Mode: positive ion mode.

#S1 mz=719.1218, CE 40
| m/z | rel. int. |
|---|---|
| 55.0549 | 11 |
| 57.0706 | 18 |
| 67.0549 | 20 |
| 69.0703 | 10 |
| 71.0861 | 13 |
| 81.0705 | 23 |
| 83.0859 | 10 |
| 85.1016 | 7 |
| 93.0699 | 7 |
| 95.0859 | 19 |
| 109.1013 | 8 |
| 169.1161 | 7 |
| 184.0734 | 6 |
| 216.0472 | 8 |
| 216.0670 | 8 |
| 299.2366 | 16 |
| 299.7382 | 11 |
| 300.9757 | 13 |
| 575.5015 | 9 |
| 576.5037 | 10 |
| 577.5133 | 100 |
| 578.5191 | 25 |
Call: Small ions: 109.1013 C8H13+, 95.0859 C7H11+, 93.0699 C7H9+, 85.1016 C6H13+, 83.0859 C6H11+, 81.0705 C6H9+, 71.0861 C5H11+, 69.0703 C5H9+, 67.0549 C5H7+, 57.0706 C4H9+, 55.0549 C4H7+. Retention time: 9.4 min.

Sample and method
Organism: Triticum aestivum
Acquired on: Thermo Q Exactive HF-X Orbitrap
Method: positive polarity, C18
Material: grain
Strain: Zhengmai 7698
Extract: 80% methanol
Run details: sample source: wheat grains; cultivar: ZM7698
Dataset: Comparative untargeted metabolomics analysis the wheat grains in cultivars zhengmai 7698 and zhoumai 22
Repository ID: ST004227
